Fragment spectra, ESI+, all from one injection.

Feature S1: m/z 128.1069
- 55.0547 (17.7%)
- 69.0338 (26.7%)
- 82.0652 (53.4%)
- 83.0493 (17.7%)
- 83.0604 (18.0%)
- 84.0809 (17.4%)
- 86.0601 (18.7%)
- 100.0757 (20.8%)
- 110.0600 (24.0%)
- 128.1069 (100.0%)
Likely formula C7H13NO ([M+H]+, ion C7H14NO+). RT = 59 s.
Fragment ions: 128.1069 = C7H14NO+ precursor; 100.0757 = C5H10NO+; 86.0601 = C4H8NO+; 84.0809 = C5H10N+; 83.0493 = C5H7O+; 82.0652 = C5H8N+; 69.0338 = C4H5O+; 55.0547 = C4H7+

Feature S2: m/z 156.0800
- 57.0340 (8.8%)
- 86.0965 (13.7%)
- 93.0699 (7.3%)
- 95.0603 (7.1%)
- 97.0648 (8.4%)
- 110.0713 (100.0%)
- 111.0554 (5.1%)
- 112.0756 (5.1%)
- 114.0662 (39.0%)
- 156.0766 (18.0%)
Low-mass fragments fit 97.0648 C6H9O+, 93.0699 C7H9+. RT = 59 s

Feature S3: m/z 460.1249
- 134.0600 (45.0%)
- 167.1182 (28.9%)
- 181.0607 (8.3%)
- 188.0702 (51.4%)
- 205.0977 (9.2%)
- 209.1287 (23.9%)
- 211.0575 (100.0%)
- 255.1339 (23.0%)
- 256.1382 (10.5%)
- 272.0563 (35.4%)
Low-mass fragments fit 167.1182 C9H15N2O+. RT = 60 s

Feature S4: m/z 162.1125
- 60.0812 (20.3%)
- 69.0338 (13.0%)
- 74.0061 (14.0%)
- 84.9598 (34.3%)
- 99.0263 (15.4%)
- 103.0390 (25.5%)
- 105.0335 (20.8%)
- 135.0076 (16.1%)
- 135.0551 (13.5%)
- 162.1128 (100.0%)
Ion formula probably C7H16NO3+. RT = 62 s

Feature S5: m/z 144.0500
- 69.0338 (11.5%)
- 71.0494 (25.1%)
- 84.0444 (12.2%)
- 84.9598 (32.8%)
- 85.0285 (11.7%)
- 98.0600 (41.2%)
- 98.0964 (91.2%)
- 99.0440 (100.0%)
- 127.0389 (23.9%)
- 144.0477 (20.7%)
Likely formula C6H9NOS ([M+H]+, ion C6H10NOS+). RT = 63 s

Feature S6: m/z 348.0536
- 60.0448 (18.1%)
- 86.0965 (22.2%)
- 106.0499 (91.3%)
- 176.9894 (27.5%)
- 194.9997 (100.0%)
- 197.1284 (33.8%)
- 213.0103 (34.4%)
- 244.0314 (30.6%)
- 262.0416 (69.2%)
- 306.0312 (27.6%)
Low-mass fragments fit 106.0499 C3H8NO3+, 86.0965 C5H12N+, 60.0448 C2H6NO+. RT = 64 s

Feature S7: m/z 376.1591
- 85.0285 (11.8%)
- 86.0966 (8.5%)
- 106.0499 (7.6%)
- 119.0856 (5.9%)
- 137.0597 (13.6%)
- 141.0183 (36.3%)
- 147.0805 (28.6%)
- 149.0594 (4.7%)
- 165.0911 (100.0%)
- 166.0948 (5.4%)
Likely formula C16H22O9 ([M+NH4]+, ion C16H26NO9+). RT = 65 s.
Fragment ions: 165.0911 = C10H13O2+; 149.0594 = C9H9O2+; 147.0805 = C10H11O+; 141.0183 = C6H5O4+; 137.0597 = C8H9O2+; 119.0856 = C9H11+; 85.0285 = C4H5O2+

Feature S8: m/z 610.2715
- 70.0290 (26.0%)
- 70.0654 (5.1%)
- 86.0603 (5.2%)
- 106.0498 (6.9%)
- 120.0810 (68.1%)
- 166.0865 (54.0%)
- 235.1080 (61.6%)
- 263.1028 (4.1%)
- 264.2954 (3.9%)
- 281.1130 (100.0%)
Likely formula C27H39N5O11 ([M+H]+, ion C27H40N5O11+). RT = 66 s.
Fragment ions: 281.1130 = C13H17N2O5+; 263.1028 = C13H15N2O4+; 235.1080 = C12H15N2O3+; 166.0865 = C9H12NO2+; 120.0810 = C8H10N+; 106.0498 = C3H8NO3+; 86.0603 = C4H8NO+; 70.0654 = C4H8N+; 70.0290 = C3H4NO+

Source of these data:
Organism or sample type: Homo sapiens
Instrument: Q Exactive
Preparation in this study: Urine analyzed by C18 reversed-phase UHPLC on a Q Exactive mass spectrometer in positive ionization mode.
Material: urine
Clinical group: type 1 diabetes
Method: C18 RP-UHPLC positive mode, Q Exactive
Title: SEED Grants - - Urine
Accession: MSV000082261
